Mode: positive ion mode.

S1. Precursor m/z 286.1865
87.0442 100 C4H7O2+
219.1231 20 C10H19O5+ (CH9NO2 lost)
131.0704 17 C6H11O3+
237.1334 7 C10H21O6+ (CH7NO lost)
88.0475 5
241.0756 3
220.1263 2
ID: C11H28NO7+; most likely C11H24O7 as [M+NH4]+. No structure assigned. Estimated probability 0.71. Retention 1.3 min.
Candidates for C11H24O7 [M+NH4]+, with the chance of each: COC(O)COCCOCCOCCOCCO 15%; none of these 85%

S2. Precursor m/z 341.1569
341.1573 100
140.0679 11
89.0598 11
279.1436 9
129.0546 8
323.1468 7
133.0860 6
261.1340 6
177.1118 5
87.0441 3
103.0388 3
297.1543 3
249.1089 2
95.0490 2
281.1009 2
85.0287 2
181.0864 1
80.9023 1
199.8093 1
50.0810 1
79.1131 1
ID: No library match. No confident formula. Losses from the precursor: H2O to 323.1468. Low-mass fragments fit 133.0860 C6H13O3+, 103.0388 C4H7O3+, 89.0598 C4H9O2+, 87.0441 C4H7O2+, 85.0287 C4H5O2+. Possible markers: 133.0860 (polyethylene glycol unit), 89.0598 (polyethylene glycol unit). Retention 1.3 min.

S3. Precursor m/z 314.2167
149.0599 100 C9H9O2+
87.0442 25 C4H7O2+
105.0336 15 C7H5O+
219.1230 10 C10H19O5+ (C3H13NO2 lost)
131.0704 6 C6H11O3+
237.1334 5 C10H21O6+ (C3H11NO lost)
89.0598 3
ID: Tentative composition C13H32NO7+. This spectrum alone may not be enough to confirm it. Estimated probability 0.63. Retention 1.3 min.
Candidates for C13H28O7 [M+NH4]+, with the chance of each: hexaethylene glycol monomethyl ether, COCCOCCOCCOCCOCCOCCO 18%; OCCCOCCOCCOCCOCCOCCO 4%; none of these 78%

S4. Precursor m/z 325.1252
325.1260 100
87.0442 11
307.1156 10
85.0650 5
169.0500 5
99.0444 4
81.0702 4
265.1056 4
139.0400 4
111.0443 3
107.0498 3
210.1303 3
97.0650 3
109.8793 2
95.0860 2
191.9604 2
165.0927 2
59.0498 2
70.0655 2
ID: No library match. No confident formula. Losses from the precursor: H2O to 307.1156. Low-mass fragments fit 111.0443 C6H7O2+, 107.0498 C7H7O+, 99.0444 C5H7O2+, 97.0650 C6H9O+, 95.0860 C7H11+, 87.0442 C4H7O2+, 85.0650 C5H9O+, 81.0702 C6H9+, 70.0655 C4H8N+, 59.0498 C3H7O+. Possible markers: 70.0655 (proline immonium). Retention 1.3 min.

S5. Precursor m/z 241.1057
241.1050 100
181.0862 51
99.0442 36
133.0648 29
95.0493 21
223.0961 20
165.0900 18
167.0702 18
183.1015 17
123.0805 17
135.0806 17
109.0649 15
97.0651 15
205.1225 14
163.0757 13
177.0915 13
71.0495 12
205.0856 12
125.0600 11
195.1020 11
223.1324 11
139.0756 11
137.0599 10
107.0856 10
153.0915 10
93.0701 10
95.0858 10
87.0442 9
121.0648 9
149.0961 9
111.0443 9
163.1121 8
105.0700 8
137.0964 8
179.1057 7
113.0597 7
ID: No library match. No confident formula. Losses from the precursor: H2O to 223.0961, 2 H2O to 205.0856. Low-mass fragments fit 163.1121 C11H15O+, 137.0964 C9H13O+, 135.0806 C9H11O+, 125.0600 C7H9O2+, 121.0648 C8H9O+, 113.0597 C6H9O2+, 111.0443 C6H7O2+, 109.0649 C7H9O+, 107.0856 C8H11+, 105.0700 C8H9+, 99.0442 C5H7O2+, 97.0651 C6H9O+, 95.0858 C7H11+, 95.0493 C6H7O+, 93.0701 C7H9+, 87.0442 C4H7O2+, 71.0495 C4H7O+. Retention 1.3 min.

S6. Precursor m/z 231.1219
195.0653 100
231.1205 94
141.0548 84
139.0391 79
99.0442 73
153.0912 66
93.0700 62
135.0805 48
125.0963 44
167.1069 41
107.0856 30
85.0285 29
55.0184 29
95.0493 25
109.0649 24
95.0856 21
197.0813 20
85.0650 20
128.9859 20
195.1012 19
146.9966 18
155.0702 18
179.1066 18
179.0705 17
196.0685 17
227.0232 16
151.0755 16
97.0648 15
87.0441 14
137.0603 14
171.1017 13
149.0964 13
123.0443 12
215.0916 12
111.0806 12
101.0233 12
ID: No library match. No confident formula. Losses from the precursor: 2 H2O to 195.1012, C2H4O2 to 171.1017, CH2O2 + H2O to 167.1069, C6H10O4 to 85.0650. Low-mass fragments fit 171.1017 C9H15O3+, 141.0548 C7H9O3+, 125.0963 C8H13O+, 111.0806 C7H11O+, 109.0649 C7H9O+, 107.0856 C8H11+, 101.0233 C4H5O3+, 99.0442 C5H7O2+, 97.0648 C6H9O+, 95.0856 C7H11+, 95.0493 C6H7O+, 93.0700 C7H9+, 87.0441 C4H7O2+, 85.0650 C5H9O+, 85.0285 C4H5O2+, 55.0184 C3H3O+. Retention 1.3 min.

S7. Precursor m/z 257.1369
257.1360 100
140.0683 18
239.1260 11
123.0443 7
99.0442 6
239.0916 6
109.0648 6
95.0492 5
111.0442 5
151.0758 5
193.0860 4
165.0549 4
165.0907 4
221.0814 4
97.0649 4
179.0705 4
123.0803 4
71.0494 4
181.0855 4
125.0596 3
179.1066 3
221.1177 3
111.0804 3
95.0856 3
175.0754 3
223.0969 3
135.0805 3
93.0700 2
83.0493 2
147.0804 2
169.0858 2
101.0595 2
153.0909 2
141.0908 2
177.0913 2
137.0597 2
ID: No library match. No confident formula. Losses from the precursor: H2O to 239.1260. Low-mass fragments fit 135.0805 C9H11O+, 123.0443 C7H7O2+, 111.0442 C6H7O2+, 109.0648 C7H9O+, 99.0442 C5H7O2+, 97.0649 C6H9O+, 95.0856 C7H11+, 95.0492 C6H7O+, 93.0700 C7H9+, 83.0493 C5H7O+, 71.0494 C4H7O+. Retention 1.3 min.

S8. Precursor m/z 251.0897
251.0889 100 C11H16NaO5+ precursor
59.0496 21 C3H7O+
99.0441 16 C5H7O2+
233.1173 8
219.1029 6
137.0459 4
123.0805 4
109.0651 4 C7H9O+
81.0701 4 C6H9+
83.0492 4 C5H7O+
95.0490 4 C6H7O+
105.0701 4 C8H9+
187.1112 3
145.0646 3 C10H9O+
191.1074 3
197.1191 3
111.0805 3 C7H11O+
201.0917 3
193.0842 3 C9H14NaO3+ (C2H2O2 lost)
135.0804 3 C9H11O+
97.0649 3 C6H9O+
107.0857 3 C8H11+
173.0961 3
163.0752 3 C10H11O2+ (CH5NaO3 lost)
125.0965 3 C8H13O+
159.0813 2 C11H11O+ (H5NaO4 lost)
233.0797 2 C11H14NaO4+ (H2O lost)
229.0379 2
161.0589 2
205.0870 2
79.0542 2 C6H7+
191.0717 2
107.0492 2 C7H7O+
87.0440 2 C4H7O2+
86.1093 2
175.0969 2 C8H15O4+ (C3HNaO lost)
ID: Tentative composition C11H16NaO5+. A better scan would help confirm this. Estimated probability 0.73. Retention 1.3 min.

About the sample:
Sample origin: Homo sapiens
Instrument: Q Exactive
Time: day 14
Extract: ethanol-water (9:1)
Material: oral cavity swab
Method: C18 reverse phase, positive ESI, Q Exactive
Tags: SEED, untargeted metabolomics, fecal
Accession: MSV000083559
